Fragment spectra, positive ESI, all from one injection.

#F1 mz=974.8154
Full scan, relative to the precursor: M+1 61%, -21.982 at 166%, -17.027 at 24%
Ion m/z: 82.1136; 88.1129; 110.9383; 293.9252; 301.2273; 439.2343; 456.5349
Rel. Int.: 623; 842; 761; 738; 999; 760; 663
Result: Tentative composition C63H108NO6+. RT 1388 s. Collision energy 25.

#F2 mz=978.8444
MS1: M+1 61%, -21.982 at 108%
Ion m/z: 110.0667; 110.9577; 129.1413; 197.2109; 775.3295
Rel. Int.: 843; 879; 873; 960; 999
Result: Tentative composition C63H112NO6+. Some main peaks are unassigned, so the spectrum may be mixed. RT 1396 s. Collision energy 25.

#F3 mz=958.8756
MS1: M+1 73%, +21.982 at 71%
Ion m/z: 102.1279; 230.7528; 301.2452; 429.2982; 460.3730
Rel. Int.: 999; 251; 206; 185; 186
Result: Tentative composition C61H116NO6+. (p = 0.74). RT 1397 s. Collision energy 25.

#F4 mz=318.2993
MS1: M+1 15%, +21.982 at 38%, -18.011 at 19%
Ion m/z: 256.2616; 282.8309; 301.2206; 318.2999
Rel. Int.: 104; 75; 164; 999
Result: Tentative composition C18H40NO3+. RT 1400 s. Collision energy 25.

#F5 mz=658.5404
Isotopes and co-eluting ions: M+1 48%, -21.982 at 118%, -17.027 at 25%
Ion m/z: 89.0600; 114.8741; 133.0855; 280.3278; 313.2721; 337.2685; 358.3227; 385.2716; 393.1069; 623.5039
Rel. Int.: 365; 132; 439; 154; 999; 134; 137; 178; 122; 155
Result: Ion formula C41H72NO5+; adduct and structure open. RT 1402 s. Collision energy 25.

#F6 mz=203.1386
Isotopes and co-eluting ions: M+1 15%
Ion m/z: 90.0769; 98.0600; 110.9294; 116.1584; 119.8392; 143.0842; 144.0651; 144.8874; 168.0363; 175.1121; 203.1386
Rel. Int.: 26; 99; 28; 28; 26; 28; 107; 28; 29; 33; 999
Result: Tentative composition C9H19N2O3+. RT 1406 s. Collision energy 25.

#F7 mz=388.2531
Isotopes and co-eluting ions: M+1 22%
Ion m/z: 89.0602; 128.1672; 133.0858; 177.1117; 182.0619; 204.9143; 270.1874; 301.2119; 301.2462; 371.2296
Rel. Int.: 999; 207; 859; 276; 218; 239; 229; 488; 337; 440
ion: C4H9O2+; -; C6H13O3+; C8H17O4+; -; -; -; -; -; C16H35O9+ (loss of NH3)
Result: Tentatively Octaethylene glycol, OCCOCCOCCOCCOCCOCCOCCOCCO or a related isomer (C16H34O9, [M+NH4]+). The call may need more than this one scan. (p = 0.61). RT 1408 s. Collision energy 25.
Structure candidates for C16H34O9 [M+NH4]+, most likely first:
- 39% Octaethylene glycol, OCCOCCOCCOCCOCCOCCOCCOCCO
- 61% other

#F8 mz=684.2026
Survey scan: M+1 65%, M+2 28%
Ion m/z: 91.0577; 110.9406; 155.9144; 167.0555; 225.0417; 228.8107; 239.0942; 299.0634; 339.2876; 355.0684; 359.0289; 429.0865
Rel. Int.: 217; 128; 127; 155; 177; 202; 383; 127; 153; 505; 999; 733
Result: Reads as siloxane background ion. (p = 0.95). RT 1408 s. Collision energy 25.

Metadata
Instrument: Thermo Q Exactive Plus Orbitrap
Method: positive mode, reversed phase C18
Run type: pooled QC
Sample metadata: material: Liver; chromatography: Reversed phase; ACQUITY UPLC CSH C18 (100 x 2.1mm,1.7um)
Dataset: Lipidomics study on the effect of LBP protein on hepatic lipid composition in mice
